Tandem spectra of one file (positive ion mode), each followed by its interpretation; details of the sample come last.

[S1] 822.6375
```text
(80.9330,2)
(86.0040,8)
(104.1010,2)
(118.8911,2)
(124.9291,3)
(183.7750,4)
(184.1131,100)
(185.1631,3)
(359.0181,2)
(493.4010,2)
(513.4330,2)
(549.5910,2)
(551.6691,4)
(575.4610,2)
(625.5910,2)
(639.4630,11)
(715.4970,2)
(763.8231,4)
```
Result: Best ion formula, uncertain: C48H89NO7P+. This scan alone may not settle the call. RT 39.5 min.

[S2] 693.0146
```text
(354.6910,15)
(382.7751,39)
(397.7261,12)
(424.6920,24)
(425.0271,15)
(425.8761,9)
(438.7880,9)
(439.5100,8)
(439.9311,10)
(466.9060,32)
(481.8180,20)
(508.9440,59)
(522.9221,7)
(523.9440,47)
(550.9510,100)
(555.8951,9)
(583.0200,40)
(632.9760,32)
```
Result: Likely inorganic or metal-containing ion. Confidence 0.65. RT 39.5 min.

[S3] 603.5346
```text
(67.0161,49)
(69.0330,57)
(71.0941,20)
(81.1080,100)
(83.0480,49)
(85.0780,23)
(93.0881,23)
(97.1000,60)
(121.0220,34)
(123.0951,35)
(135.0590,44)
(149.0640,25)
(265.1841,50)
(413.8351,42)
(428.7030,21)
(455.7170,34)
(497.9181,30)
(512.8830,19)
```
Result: Assigned ions: 97.1000 C7H13+, 83.0480 C5H7O+, 69.0330 C4H5O+. Best ion formula, uncertain: C39H71O4+. RT 39.5 min.

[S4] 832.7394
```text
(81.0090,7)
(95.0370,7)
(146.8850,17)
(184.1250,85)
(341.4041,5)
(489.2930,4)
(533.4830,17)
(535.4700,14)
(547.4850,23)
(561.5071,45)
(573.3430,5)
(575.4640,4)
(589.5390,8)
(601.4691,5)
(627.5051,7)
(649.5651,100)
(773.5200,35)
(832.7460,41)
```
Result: Fragment formulas: 589.5390 C35H73O6+, 575.4640 C36H63O5+, 561.5071 C33H69O6+, 535.4700 C34H63O4+. Best ion formula, uncertain: C52H98NO6+. RT 39.6 min.

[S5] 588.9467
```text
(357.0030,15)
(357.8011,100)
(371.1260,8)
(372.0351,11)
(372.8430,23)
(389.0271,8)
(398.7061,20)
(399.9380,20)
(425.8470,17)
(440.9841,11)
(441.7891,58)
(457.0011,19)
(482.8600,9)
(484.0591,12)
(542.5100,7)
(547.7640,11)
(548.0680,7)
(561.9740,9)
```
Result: Likely inorganic or metal-containing ion. Confidence 0.65. RT 39.5 min.

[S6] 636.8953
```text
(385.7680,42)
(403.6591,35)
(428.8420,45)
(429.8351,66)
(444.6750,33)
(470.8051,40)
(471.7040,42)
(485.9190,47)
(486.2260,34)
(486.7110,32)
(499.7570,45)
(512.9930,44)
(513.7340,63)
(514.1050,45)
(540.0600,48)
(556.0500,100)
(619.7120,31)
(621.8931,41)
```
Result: Likely inorganic or metal-containing ion. Confidence 0.65. RT 39.5 min.

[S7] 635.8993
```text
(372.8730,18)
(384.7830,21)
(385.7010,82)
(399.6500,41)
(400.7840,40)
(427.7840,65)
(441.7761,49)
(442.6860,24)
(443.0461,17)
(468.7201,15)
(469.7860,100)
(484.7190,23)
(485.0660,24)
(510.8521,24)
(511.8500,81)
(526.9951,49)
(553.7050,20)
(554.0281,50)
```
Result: Likely inorganic or metal-containing ion. Confidence 0.65. RT 39.5 min.

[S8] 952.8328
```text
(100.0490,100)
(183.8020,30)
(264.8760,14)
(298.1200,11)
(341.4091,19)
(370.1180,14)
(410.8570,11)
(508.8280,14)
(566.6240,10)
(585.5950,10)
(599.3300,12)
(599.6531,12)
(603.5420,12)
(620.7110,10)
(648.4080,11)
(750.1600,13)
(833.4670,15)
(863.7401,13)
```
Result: Best ion formula, uncertain: C61H110NO6+. Some main peaks are unassigned, so the spectrum may be mixed. RT 39.5 min.

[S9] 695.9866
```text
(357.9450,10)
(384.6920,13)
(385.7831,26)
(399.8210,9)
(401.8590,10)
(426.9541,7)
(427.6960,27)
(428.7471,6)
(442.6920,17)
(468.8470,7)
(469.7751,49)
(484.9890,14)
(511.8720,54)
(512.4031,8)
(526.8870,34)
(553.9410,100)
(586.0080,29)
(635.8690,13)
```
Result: Likely inorganic or metal-containing ion. Confidence 0.65. RT 39.5 min.

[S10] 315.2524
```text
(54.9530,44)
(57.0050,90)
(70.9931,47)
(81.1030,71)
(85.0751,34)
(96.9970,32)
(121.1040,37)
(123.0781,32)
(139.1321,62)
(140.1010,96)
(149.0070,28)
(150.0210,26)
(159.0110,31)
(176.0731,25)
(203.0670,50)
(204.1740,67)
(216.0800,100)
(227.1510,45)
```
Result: Best ion formula, uncertain: C18H35O4+. This scan alone may not settle the call. Some main peaks are unassigned, so the spectrum may be mixed. RT 39.5 min.

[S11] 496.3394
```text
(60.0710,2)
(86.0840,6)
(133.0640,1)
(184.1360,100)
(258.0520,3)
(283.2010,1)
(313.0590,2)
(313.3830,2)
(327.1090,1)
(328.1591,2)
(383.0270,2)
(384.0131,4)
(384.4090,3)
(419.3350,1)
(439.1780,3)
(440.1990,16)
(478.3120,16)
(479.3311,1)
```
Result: Best ion formula, uncertain: C24H51NO7P+. This scan alone may not settle the call. Confidence 0.83. RT 39.5 min.

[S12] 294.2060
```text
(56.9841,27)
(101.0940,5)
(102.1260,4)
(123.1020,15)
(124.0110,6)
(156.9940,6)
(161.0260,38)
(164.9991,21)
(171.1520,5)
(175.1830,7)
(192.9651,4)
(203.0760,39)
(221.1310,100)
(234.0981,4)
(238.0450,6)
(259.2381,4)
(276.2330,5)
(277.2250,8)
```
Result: Best ion formula, uncertain: C17H28NO3+. This scan alone may not settle the call. Some main peaks are unassigned, so the spectrum may be mixed. RT 39.5 min.

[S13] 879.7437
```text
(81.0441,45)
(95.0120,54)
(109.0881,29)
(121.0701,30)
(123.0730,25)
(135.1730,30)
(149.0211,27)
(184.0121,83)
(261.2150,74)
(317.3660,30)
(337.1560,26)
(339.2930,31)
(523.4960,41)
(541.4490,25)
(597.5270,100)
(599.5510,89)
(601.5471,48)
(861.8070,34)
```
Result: Best ion formula, uncertain: C57H99O6+. This scan alone may not settle the call. RT 39.6 min.

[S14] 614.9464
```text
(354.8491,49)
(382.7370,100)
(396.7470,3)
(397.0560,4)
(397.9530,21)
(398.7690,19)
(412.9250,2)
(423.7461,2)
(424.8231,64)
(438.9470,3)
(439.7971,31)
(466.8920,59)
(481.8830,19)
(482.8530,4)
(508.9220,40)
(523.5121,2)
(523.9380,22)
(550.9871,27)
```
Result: Likely inorganic or metal-containing ion. Confidence 0.65. RT 39.5 min.

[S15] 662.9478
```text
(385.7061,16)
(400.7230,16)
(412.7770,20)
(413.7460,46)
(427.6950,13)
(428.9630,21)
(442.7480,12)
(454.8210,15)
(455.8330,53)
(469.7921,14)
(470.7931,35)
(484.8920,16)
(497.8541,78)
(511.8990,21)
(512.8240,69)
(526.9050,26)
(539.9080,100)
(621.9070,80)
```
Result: Likely inorganic or metal-containing ion. Confidence 0.65. RT 39.5 min.

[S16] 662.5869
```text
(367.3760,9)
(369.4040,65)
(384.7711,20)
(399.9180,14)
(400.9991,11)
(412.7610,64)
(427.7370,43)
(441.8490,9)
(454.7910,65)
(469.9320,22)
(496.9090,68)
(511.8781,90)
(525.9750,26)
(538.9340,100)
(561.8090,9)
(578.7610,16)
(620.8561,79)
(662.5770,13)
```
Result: Likely inorganic or metal-containing ion. Confidence 0.65. RT 39.5 min.

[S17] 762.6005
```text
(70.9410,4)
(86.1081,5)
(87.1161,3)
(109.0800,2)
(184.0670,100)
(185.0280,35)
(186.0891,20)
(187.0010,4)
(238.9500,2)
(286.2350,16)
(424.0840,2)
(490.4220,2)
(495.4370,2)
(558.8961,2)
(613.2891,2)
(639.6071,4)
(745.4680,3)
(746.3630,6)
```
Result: Composition C42H85NO8P+; not identified further. Some main peaks are unassigned, so the spectrum may be mixed. RT 39.5 min.

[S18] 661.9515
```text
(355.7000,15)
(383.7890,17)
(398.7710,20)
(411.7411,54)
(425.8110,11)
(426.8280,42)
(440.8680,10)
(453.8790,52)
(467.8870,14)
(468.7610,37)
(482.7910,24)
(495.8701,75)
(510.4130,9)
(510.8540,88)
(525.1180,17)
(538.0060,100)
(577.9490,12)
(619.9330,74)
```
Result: Likely inorganic or metal-containing ion. Confidence 0.65. RT 39.5 min.

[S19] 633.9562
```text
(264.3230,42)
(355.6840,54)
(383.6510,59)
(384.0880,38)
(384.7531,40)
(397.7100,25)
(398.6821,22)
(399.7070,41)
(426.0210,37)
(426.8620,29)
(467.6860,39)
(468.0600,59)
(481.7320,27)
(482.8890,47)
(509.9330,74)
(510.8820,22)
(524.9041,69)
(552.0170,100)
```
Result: Likely inorganic or metal-containing ion. Confidence 0.65. RT 39.5 min.

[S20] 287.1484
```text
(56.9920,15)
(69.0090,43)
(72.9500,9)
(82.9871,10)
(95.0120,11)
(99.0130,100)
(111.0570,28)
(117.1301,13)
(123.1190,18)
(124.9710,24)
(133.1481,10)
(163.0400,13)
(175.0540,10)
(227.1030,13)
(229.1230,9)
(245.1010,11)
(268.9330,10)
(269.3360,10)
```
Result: Neutral losses: C3H6 to 245.1010. RT 39.5 min.

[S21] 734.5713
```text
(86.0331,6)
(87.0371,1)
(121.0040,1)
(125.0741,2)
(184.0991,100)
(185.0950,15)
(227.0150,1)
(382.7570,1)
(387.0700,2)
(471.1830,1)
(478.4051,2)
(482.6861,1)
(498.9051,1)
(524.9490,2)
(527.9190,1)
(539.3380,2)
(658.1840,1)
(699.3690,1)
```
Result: Best ion formula, uncertain: C40H81NO8P+. This scan alone may not settle the call. Some main peaks are unassigned, so the spectrum may be mixed. RT 39.6 min.

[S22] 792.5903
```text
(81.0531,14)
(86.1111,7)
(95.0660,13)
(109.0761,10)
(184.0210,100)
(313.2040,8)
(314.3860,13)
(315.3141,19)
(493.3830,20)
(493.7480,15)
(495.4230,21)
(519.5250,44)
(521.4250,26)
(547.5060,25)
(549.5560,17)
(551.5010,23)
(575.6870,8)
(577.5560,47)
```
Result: Assigned ions: 551.5010 C35H67O4+, 547.5060 C36H67O3+. Best ion formula, uncertain: C46H83NO7P+. RT 39.6 min.

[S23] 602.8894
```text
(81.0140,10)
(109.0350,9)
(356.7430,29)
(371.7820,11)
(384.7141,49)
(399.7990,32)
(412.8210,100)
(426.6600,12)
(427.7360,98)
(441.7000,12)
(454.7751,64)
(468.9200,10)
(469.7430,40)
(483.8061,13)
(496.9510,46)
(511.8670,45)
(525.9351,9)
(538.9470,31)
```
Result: Likely inorganic or metal-containing ion. Confidence 0.65. RT 39.5 min.

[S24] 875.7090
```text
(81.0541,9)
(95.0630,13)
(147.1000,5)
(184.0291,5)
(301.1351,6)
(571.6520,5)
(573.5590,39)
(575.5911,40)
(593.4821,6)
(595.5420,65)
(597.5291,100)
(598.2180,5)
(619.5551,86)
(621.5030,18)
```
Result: Composition C55H96NaO6+; not identified further. This scan alone may not settle the call. RT 39.5 min.

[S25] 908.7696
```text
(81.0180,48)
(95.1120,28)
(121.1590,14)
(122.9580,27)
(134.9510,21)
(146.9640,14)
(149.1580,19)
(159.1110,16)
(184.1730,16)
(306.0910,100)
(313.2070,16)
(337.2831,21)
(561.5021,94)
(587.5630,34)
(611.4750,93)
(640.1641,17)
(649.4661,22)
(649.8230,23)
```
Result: Main product ions: 561.5021 C40H65O+, 81.0180 CH5O4+. Composition C58H102NO6+; not identified further. RT 39.5 min.

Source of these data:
Source: Homo sapiens
MS platform: Orbitrap Eclipse
Preparation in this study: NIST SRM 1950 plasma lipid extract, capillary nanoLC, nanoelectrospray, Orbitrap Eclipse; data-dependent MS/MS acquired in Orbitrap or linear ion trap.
Study design: Lipidomics of NIST SRM 1950 reference plasma was used to test a capillary LC/nanoelectrospray method on an Orbitrap Tribrid instrument. MS/MS acquisition in the Orbitrap analyzer was compared with acquisition in the quadrupole linear ion trap (QLT), each in triplicate.
Material: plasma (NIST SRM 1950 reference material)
Method: MS/MS in quadrupole linear ion trap
Dataset: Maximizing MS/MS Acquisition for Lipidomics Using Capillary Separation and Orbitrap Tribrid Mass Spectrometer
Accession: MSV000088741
